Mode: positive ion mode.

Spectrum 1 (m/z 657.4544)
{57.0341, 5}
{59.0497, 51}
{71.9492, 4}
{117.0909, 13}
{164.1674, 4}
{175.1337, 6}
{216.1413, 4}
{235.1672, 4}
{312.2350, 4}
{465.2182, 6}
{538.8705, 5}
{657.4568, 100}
Tentatively CCCCCCCCC=CCCCCCCCC(=O)OCCOCCOCCOCCOCCOCCOCCOCCO or a related isomer (C34H66O10, [M+Na]+). Likely class: Fatty Acyls. This ion alone may not settle the call. (p = 0.51). Retention 6.7 min.
Assigned peaks: 57.0341 = C3H5O+ | 59.0497 = C3H7O+ | 117.0909 = C6H13O2+ | 175.1337 = C9H19O3+ | 235.1672 = C13H24NaO2+ | 657.4568 = precursor

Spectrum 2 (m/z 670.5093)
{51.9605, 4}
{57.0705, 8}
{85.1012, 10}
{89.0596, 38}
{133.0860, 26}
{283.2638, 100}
Likely CCCCCCCCCCCCCCCC(=O)OCCOCCOCCOCCOCCOCCOCCOCCOCCO or a close isomer (C34H68O11, [M+NH4]+). Likely class: Fatty Acyls. (p = 0.73). Retention 6.6 min.
Assigned peaks: 57.0705 = C4H9+ | 85.1012 = C6H13+ | 89.0596 = C4H9O2+ | 133.0860 = C6H13O3+ | 283.2638 = C18H35O2+
Chance of each structure for C34H68O11 [M+NH4]+: CCCCCCCCCCCCCCCC(=O)OCCOCCOCCOCCOCCOCCOCCOCCOCCO 73% | something else 27%

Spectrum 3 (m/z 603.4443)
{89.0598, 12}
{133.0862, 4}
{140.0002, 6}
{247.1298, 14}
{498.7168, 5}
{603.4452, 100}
Tentatively CCCCCCCCCCCCCCCOCCOCCOCCOCCOCCOCCOCCOCCO or a related isomer (C31H64O9, [M+Na]+). Likely class: Organooxygen compounds. This ion alone may not settle the call. (p = 0.59). Retention 6.7 min.

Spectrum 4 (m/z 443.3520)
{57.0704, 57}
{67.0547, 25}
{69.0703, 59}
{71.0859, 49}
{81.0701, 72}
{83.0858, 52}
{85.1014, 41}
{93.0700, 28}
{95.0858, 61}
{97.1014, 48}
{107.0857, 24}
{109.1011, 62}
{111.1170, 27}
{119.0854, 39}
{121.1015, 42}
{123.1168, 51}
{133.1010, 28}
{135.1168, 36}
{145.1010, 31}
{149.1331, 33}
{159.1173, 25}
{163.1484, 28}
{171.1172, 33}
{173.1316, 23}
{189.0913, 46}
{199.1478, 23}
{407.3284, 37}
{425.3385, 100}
Low-mass fragments fit 171.1172 C13H15+, 163.1484 C12H19+, 159.1173 C12H15+, 149.1331 C11H17+, 145.1010 C11H13+, 135.1168 C10H15+, 133.1010 C10H13+, 123.1168 C9H15+, 121.1015 C9H13+, 119.0854 C9H11+, 111.1170 C8H15+, 109.1011 C8H13+, 107.0857 C8H11+, 97.1014 C7H13+, 95.0858 C7H11+, 93.0700 C7H9+, 85.1014 C6H13+, 83.0858 C6H11+, 81.0701 C6H9+, 71.0859 C5H11+, 69.0703 C5H9+, 67.0547 C5H7+, 57.0704 C4H9+. Retention 6.5 min.

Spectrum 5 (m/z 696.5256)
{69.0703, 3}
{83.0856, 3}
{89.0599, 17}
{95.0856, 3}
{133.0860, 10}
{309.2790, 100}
Tentatively CCCCCCCCC=CCCCCCCCC(=O)OCCOCCOCCOCCOCCOCCOCCOCCOCCO or a related isomer (C36H70O11, [M+NH4]+). Likely class: Fatty Acyls. (p = 0.65). Retention 6.7 min.
Assigned peaks: 89.0599 = C4H9O2+ | 133.0860 = C6H13O3+ | 309.2790 = C20H37O2+
Chance of each structure for C36H70O11 [M+NH4]+: CCCCCCCCC=CCCCCCCCC(=O)OCCOCCOCCOCCOCCOCCOCCOCCOCCO 65% | something else 35%

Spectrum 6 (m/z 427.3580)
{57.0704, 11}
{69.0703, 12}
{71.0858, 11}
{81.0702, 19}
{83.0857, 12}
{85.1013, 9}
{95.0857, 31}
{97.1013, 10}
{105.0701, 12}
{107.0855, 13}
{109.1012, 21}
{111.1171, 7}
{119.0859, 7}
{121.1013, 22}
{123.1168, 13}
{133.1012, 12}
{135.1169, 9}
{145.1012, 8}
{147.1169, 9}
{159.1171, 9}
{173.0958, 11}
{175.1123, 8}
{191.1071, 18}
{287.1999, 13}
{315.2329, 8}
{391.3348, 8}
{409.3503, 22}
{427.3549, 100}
Tentative composition C29H47O2+. Likely class: Steroids and steroid derivatives. (p = 0.90). Retention 6.7 min.
Assigned peaks: 57.0704 = C4H9+ | 69.0703 = C5H9+ | 71.0858 = C5H11+ | 81.0702 = C6H9+ | 83.0857 = C6H11+ | 85.1013 = C6H13+ | 95.0857 = C7H11+ | 97.1013 = C7H13+ | 105.0701 = C8H9+ | 107.0855 = C8H11+ | 109.1012 = C8H13+ | 111.1171 = C8H15+ | 119.0859 = C9H11+ | 121.1013 = C9H13+ | 123.1168 = C9H15+ | 133.1012 = C10H13+ | 135.1169 = C10H15+ | 145.1012 = C11H13+ | 147.1169 = C11H15+ | 159.1171 = C12H15+ | 173.0958 = C12H13O+ | 175.1123 = C12H15O+ | 191.1071 = C12H15O2+ | 287.1999 = C19H27O2+ | 315.2329 = C21H31O2+ | 391.3348 = C29H43+ | 427.3549 = precursor
Chance of each structure for C29H46O2 [M+H]+: CCC(CCC(C)C1CCC2C3=CC(=O)C4CC(=O)CCC4(C)C3CCC21C)C(C)C (in silico) 8% | 7-Oxostigmasterol, CCC(C=CC(C)C1CCC2C3C(=O)C=C4CC(O)CCC4(C)C3CCC12C)C(C)C 3% | something else 89%

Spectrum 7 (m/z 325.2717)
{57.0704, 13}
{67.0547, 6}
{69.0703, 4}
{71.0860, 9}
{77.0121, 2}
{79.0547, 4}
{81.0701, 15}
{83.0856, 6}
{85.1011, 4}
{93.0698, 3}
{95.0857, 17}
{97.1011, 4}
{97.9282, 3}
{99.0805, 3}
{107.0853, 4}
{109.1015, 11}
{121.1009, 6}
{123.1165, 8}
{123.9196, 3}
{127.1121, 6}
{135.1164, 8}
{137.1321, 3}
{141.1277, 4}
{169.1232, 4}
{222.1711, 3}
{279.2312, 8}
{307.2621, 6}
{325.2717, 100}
Tentative formulas, best first: C18H38NaO3+ (score 0.11, explains 95%). Mass differences fit H2O to 307.2621, C2H6O to 279.2312. Low-mass fragments fit 137.1321 C10H17+, 135.1164 C10H15+, 123.1165 C9H15+, 121.1009 C9H13+, 109.1015 C8H13+, 107.0853 C8H11+, 99.0805 C6H11O+, 97.1011 C7H13+, 95.0857 C7H11+, 93.0698 C7H9+, 85.1011 C6H13+, 83.0856 C6H11+, 81.0701 C6H9+, 79.0547 C6H7+, 71.0860 C5H11+, 69.0703 C5H9+, 67.0547 C5H7+, 57.0704 C4H9+. Retention 6.5 min.

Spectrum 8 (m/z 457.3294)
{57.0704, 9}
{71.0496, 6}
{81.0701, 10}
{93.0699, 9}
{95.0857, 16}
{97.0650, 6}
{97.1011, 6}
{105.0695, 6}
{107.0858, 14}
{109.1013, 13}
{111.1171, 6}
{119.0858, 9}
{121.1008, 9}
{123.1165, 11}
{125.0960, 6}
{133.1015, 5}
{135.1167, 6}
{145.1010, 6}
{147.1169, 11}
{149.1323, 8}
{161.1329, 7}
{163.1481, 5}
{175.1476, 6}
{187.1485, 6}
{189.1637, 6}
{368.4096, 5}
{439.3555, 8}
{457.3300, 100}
Tentative composition C29H45O4+. This scan alone may not settle the call. (p = 0.88). Retention 6.5 min.
Assigned peaks: 57.0704 = C4H9+ | 71.0496 = C4H7O+ | 81.0701 = C6H9+ | 93.0699 = C7H9+ | 95.0857 = C7H11+ | 97.0650 = C6H9O+ | 97.1011 = C7H13+ | 105.0695 = C8H9+ | 107.0858 = C8H11+ | 109.1013 = C8H13+ | 111.1171 = C8H15+ | 119.0858 = C9H11+ | 121.1008 = C9H13+ | 123.1165 = C9H15+ | 125.0960 = C8H13O+ | 133.1015 = C10H13+ | 135.1167 = C10H15+ | 145.1010 = C11H13+ | 147.1169 = C11H15+ | 149.1323 = C11H17+ | 161.1329 = C12H17+ | 163.1481 = C12H19+ | 175.1476 = C13H19+ | 187.1485 = C14H19+ | 189.1637 = C14H21+ | 457.3300 = precursor

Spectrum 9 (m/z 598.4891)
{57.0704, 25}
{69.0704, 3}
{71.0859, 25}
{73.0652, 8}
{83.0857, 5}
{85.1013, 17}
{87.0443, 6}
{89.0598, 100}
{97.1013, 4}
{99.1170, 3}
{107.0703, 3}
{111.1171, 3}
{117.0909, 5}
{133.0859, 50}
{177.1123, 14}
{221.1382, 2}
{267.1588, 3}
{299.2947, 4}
Tentatively CCCCCCCCCCCCCCCOCCOCCOCCOCCOCCOCCOCCOCCO or a related isomer (C31H64O9, [M+NH4]+). Likely class: Organooxygen compounds. (p = 0.64). Retention 6.7 min.
Assigned peaks: 57.0704 = C4H9+ | 71.0859 = C5H11+ | 73.0652 = C4H9O+ | 83.0857 = C6H11+ | 85.1013 = C6H13+ | 87.0443 = C4H7O2+ | 117.0909 = C6H13O2+ | 299.2947 = C19H39O2+
Chance of each structure for C31H64O9 [M+NH4]+: CCCCCCCCCCCCCCCOCCOCCOCCOCCOCCOCCOCCOCCO 64% | something else 36%

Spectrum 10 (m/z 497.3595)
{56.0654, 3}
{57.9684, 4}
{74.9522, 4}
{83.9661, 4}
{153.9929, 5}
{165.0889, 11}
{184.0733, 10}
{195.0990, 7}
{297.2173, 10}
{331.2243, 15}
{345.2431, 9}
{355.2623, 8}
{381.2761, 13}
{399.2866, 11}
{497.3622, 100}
Tentative formulas, best first: C30H50NaO4+ (score 0.18, explains 66%). Retention 6.8 min.

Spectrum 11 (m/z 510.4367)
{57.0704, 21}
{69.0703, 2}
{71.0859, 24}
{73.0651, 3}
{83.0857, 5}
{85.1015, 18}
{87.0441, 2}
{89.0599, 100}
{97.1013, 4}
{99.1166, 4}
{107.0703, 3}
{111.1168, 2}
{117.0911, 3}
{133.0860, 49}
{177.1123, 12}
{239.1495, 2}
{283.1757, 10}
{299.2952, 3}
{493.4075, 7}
Tentatively CCCCCCCCCCCCCCCOCCOCCOCCOCCOCCOCCO or a related isomer (C27H56O7, [M+NH4]+). Likely class: Organooxygen compounds. (p = 0.64). Retention 6.7 min.
Assigned peaks: 57.0704 = C4H9+ | 71.0859 = C5H11+ | 83.0857 = C6H11+ | 85.1015 = C6H13+ | 283.1757 = C12H27O7+
Chance of each structure for C27H56O7 [M+NH4]+: CCCCCCCCCCCCCCCOCCOCCOCCOCCOCCOCCO 64% | something else 36%

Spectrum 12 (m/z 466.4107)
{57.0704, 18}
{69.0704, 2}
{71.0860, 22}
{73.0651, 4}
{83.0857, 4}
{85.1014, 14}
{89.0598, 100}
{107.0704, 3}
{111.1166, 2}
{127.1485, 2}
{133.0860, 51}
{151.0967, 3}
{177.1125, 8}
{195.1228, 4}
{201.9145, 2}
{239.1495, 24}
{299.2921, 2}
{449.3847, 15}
Tentatively CCCCCCCCCCCCCCCOCCOCCOCCOCCOCCO or a related isomer (C25H52O6, [M+NH4]+). Likely class: Organooxygen compounds. (p = 0.57). Retention 6.7 min.
Assigned peaks: 57.0704 = C4H9+ | 71.0860 = C5H11+ | 73.0651 = C4H9O+ | 83.0857 = C6H11+ | 85.1014 = C6H13+ | 239.1495 = C10H23O6+ | 449.3847 = C25H53O6+
Chance of each structure for C25H52O6 [M+NH4]+: CCCCCCCCCCCCCCCOCCOCCOCCOCCOCCO 57% | something else 43%

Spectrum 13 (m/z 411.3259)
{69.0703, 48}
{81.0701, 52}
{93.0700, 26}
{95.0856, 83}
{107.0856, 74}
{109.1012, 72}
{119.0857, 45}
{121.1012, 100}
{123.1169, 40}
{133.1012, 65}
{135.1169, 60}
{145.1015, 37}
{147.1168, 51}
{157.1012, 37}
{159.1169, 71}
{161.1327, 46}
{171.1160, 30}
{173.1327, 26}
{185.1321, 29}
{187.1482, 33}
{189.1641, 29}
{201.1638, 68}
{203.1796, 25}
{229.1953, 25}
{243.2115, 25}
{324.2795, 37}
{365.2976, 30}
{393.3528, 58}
Tentative formulas, best first: C28H43O2+ (score 0.64, explains 87%). Assuming C28H43O2+: peaks explained: 243.2115 C18H27+, 229.1953 C17H25+, 203.1796 C15H23+, 201.1638 C15H21+, 189.1641 C14H21+, 187.1482 C14H19+, 185.1321 C14H17+, 173.1327 C13H17+, 171.1160 C13H15+, 161.1327 C12H17+, 159.1169 C12H15+, 157.1012 C12H13+, 147.1168 C11H15+, 145.1015 C11H13+, 135.1169 C10H15+, 133.1012 C10H13+, 123.1169 C9H15+, 121.1012 C9H13+, 119.0857 C9H11+, 109.1012 C8H13+, 107.0856 C8H11+, 95.0856 C7H11+, 93.0700 C7H9+, 81.0701 C6H9+, 69.0703 C5H9+. Retention 6.7 min.

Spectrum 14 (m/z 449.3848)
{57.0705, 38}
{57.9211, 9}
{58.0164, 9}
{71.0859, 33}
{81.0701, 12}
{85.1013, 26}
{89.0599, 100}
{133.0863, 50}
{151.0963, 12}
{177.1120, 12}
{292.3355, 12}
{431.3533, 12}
Tentatively CCCCCCCCCCCCCCCOCCOCCOCCOCCOCCO or a related isomer (C25H52O6, [M+H]+). Likely class: Organooxygen compounds. (p = 0.60). Retention 6.7 min.
Assigned peaks: 57.0705 = C4H9+ | 71.0859 = C5H11+ | 81.0701 = C6H9+ | 85.1013 = C6H13+ | 151.0963 = C6H15O4+
Chance of each structure for C25H52O6 [M+H]+: CCCCCCCCCCCCCCCOCCOCCOCCOCCOCCO 60% | something else 40%

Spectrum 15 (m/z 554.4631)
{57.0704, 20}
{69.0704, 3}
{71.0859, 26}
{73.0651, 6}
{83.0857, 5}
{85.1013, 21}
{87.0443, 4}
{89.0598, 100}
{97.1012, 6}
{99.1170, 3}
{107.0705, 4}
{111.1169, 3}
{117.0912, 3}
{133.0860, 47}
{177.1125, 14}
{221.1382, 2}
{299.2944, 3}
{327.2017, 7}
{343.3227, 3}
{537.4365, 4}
Tentatively CCCCCCCCCCCCCCCOCCOCCOCCOCCOCCOCCOCCO or a related isomer (C29H60O8, [M+NH4]+). Likely class: Organooxygen compounds. (p = 0.65). Retention 6.7 min.
Assigned peaks: 57.0704 = C4H9+ | 71.0859 = C5H11+ | 73.0651 = C4H9O+ | 83.0857 = C6H11+ | 85.1013 = C6H13+ | 97.1012 = C7H13+ | 107.0705 = C4H11O3+ | 327.2017 = C14H31O8+
Chance of each structure for C29H60O8 [M+NH4]+: CCCCCCCCCCCCCCCOCCOCCOCCOCCOCCOCCOCCO 65% | something else 35%

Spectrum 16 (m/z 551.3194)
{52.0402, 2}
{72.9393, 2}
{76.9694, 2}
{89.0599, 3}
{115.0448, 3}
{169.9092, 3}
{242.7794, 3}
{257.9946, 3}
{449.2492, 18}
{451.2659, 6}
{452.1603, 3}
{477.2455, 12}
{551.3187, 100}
Tentative composition C28H48NaO9+. This ion alone may not settle the call. Retention 6.6 min.

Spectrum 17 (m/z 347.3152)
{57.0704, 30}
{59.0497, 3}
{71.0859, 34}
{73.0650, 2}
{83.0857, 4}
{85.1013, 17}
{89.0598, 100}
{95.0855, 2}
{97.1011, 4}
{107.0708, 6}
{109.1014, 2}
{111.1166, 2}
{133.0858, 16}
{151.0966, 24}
Likely 2-[2-(2-tetradecoxyethoxy)ethoxy]ethanol, CCCCCCCCCCCCCCOCCOCCOCCO or a close isomer (C20H42O4, [M+H]+). Likely class: Organooxygen compounds. (p = 0.71). Retention 6.5 min.
Assigned peaks: 57.0704 = C4H9+ | 71.0859 = C5H11+ | 85.1013 = C6H13+ | 97.1011 = C7H13+ | 107.0708 = C4H11O3+ | 151.0966 = C6H15O4+
Chance of each structure for C20H42O4 [M+H]+: 2-[2-(2-tetradecoxyethoxy)ethoxy]ethanol, CCCCCCCCCCCCCCOCCOCCOCCO 71% | something else 29%

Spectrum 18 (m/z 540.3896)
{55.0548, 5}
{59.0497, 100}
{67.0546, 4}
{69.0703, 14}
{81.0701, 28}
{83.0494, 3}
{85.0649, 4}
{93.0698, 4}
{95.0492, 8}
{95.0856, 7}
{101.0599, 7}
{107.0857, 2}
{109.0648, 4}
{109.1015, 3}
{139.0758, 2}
Tentative formulas, best first: C30H54NO7+ (score 0.86, explains 100%). Assuming C30H54NO7+: assigned ions: 109.0648 C7H9O+, 101.0599 C5H9O2+, 95.0856 C7H11+, 95.0492 C6H7O+, 81.0701 C6H9+, 69.0703 C5H9+, 67.0546 C5H7+, 59.0497 C3H7O+, 55.0548 C4H7+. Retention 6.5 min.

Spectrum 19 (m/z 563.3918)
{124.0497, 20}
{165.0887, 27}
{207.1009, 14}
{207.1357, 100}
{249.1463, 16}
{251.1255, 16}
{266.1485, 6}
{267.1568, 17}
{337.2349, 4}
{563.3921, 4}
Tentative formulas, best first: C31H56NaO7+ (score 0.22, explains 96%). Retention 6.7 min.

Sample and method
Sample origin: Homo sapiens
Mass spectrometer: Q Exactive
Preparation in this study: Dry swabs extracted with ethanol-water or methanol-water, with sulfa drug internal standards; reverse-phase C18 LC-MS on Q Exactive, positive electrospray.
This injection: material: skin swab; extract: ethanol-water (1:1); clinical group: Staphylococcus aureus device infection; time: day 4; treatment: bacteriophage therapy with antibiotics; method: C18 reverse phase, positive ESI, Q Exactive
Dataset: Bacteriophage
Accession: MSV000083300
